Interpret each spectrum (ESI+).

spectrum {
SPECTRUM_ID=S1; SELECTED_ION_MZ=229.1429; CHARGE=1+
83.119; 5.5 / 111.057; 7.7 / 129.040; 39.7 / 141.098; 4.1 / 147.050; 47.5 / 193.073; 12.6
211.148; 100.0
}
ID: Best ion formula, uncertain: C12H21O4+. This scan alone may not settle the call. Some main peaks are unassigned, so the spectrum may be mixed. RT 46 s.

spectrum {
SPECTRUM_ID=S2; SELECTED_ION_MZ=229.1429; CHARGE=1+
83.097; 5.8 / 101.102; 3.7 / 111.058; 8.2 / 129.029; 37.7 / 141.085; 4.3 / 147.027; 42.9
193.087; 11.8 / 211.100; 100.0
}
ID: Best ion formula, uncertain: C12H21O4+. This scan alone may not settle the call. Some main peaks are unassigned, so the spectrum may be mixed. RT 49 s.

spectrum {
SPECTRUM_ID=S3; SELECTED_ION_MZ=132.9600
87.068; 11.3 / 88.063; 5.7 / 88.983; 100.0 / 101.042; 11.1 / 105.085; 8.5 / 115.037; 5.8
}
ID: Reads as inorganic or metal-containing ion. This scan alone may not settle the call. RT 52 s.

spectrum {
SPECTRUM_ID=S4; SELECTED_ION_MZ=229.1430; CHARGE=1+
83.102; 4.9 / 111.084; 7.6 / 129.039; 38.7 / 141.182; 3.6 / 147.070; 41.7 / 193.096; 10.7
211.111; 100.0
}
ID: Best ion formula, uncertain: C12H21O4+. This scan alone may not settle the call. Some main peaks are unassigned, so the spectrum may be mixed. RT 47 s.

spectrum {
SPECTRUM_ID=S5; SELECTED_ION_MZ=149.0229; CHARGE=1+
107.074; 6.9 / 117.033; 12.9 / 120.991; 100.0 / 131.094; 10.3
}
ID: Best ion formula, uncertain: C8H5O3+. This scan alone may not settle the call. RT 48 s.

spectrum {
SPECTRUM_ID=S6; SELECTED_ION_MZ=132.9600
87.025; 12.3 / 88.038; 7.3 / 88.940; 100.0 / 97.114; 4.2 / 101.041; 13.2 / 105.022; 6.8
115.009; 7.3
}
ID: Reads as inorganic or metal-containing ion. This scan alone may not settle the call. RT 46 s.

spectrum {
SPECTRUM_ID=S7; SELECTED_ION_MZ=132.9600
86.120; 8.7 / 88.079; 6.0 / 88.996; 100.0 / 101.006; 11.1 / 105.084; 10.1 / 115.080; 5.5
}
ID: Reads as inorganic or metal-containing ion. This scan alone may not settle the call. RT 47 s.

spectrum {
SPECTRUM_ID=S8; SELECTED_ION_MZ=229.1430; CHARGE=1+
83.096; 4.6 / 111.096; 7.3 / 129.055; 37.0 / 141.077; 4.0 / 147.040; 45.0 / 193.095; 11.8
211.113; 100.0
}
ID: Best ion formula, uncertain: C12H21O4+. This scan alone may not settle the call. Some main peaks are unassigned, so the spectrum may be mixed. RT 50 s.

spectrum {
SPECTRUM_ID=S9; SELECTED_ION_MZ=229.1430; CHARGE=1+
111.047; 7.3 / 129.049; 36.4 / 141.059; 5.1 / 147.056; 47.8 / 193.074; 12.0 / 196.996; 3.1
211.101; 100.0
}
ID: Composition C12H21O4+; not identified further. This scan alone may not settle the call. Some main peaks are unassigned, so the spectrum may be mixed. RT 45 s.

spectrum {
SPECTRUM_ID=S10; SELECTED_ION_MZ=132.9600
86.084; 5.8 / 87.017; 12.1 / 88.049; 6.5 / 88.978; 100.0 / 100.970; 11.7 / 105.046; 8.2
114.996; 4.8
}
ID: Reads as inorganic or metal-containing ion. This scan alone may not settle the call. RT 50 s.

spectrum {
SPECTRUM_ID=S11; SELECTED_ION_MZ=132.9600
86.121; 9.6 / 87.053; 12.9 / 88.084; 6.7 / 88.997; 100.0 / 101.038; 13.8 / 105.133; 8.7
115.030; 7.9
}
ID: Reads as inorganic or metal-containing ion. This scan alone may not settle the call. RT 53 s.

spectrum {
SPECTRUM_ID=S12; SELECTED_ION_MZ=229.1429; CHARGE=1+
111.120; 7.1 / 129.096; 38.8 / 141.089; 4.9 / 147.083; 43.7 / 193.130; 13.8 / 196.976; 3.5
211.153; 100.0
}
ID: Best ion formula, uncertain: C12H21O4+. This scan alone may not settle the call. Some main peaks are unassigned, so the spectrum may be mixed. RT 52 s.

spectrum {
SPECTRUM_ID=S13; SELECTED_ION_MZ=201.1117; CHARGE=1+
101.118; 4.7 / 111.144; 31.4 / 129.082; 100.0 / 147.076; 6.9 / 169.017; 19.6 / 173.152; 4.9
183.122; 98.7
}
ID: Best ion formula, uncertain: C10H17O4+. This scan alone may not settle the call. Some main peaks are unassigned, so the spectrum may be mixed. RT 50 s.

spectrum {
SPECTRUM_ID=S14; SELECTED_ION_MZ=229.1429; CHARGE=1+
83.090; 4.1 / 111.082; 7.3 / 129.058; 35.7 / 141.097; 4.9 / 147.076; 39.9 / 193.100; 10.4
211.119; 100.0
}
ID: Best ion formula, uncertain: C12H21O4+. This scan alone may not settle the call. Some main peaks are unassigned, so the spectrum may be mixed. RT 51 s.

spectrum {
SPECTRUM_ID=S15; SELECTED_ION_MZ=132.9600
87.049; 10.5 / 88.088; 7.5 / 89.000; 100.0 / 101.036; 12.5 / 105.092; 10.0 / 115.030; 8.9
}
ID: Reads as inorganic or metal-containing ion. This scan alone may not settle the call. RT 51 s.

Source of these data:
Organism or sample type: Homo sapiens
Mass spectrometer: LTQ Orbitrap Velos (Thermo Scientific)
Preparation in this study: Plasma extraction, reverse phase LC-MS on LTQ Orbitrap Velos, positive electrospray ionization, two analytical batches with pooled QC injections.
Material: maternal plasma
Data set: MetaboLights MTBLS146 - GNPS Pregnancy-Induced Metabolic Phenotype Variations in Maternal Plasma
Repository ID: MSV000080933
